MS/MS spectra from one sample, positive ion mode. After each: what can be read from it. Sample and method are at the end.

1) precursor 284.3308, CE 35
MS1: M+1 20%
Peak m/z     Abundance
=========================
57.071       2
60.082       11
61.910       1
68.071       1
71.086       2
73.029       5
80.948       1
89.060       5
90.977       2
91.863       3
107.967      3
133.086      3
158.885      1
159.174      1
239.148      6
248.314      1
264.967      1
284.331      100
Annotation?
The ion is C19H42N+. This scan alone may not settle the call. Eluted at 5.3 min.

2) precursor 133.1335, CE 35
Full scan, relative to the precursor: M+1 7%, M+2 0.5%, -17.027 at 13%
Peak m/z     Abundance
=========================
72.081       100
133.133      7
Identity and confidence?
C6H17N2O+; most likely C6H16N2O as [M+H]+. No structure assigned. Likely class: Organonitrogen compounds. This scan alone may not settle the call. (p = 0.81). Eluted at 5.3 min.
Possible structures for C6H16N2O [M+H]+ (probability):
2-(dimethylamino)-N,N-dimethylethanamine oxide, CN(C)CC[N+](C)(C)[O-] (in silico), p=0.05
2-[2-(dimethylamino)ethoxy]ethanamine, CN(C)CCOCCN, p=0.05
other, p=0.90
Peak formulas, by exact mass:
72.081: C4H10N+ loss of C2H7NO
133.133: precursor

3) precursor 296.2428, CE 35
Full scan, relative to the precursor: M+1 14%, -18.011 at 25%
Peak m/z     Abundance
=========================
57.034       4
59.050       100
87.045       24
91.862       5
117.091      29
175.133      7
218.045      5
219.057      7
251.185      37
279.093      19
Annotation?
Tentative composition C14H34NO5+. (p = 0.71). Eluted at 5.3 min.
Possible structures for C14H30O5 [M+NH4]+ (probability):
CCOCC(C)OCC(C)OCC(C)OCC(C)O, p=0.27
2-[2-[2-(2-ethoxypropoxy)propoxy]propoxy]propan-1-ol, CCOC(C)COC(C)COC(C)COC(C)CO, p=0.08
CCOCCCOCCCOCCCOCCCO (in silico), p=0.03
other, p=0.62
Peak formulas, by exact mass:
57.034: C3H5O+
59.050: C3H7O+
87.045: C4H7O2+
117.091: C6H13O2+
251.185: C12H27O5+ loss of C2H7N

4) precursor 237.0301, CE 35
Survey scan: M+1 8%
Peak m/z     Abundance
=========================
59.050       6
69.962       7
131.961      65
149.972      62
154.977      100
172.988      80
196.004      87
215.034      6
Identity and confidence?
Likely inorganic or metal-containing ion. (p = 0.80). Eluted at 5.4 min.

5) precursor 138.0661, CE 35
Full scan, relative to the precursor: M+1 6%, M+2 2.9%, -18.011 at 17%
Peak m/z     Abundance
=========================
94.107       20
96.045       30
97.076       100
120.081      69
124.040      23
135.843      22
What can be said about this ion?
Small ions: 96.045 C5H6NO+. No confident formula. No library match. Eluted at 5.4 min.

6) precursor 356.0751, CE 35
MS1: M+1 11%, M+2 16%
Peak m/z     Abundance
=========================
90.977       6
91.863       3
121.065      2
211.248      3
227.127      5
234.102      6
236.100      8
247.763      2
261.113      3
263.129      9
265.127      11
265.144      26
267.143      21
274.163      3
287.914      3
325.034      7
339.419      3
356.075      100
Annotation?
Precursor loses CH5N to 325.034. Small ions: 121.065 C8H9O+. No confident formula. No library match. Eluted at 5.3 min.

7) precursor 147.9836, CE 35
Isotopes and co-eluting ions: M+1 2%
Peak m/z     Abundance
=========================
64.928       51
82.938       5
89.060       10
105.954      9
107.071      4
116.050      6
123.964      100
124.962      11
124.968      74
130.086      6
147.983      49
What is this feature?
Likely inorganic or metal-containing ion. (p = 0.80). Eluted at 5.4 min.

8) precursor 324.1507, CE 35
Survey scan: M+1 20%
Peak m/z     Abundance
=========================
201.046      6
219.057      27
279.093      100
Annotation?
Tentative composition C20H23NOP+. (p = 0.59). Eluted at 5.4 min.
Peak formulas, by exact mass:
201.046: C12H10OP+
279.093: C18H16OP+ loss of C2H7N

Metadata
MS platform: Thermo Q Exactive Orbitrap
Run type: blank
Title: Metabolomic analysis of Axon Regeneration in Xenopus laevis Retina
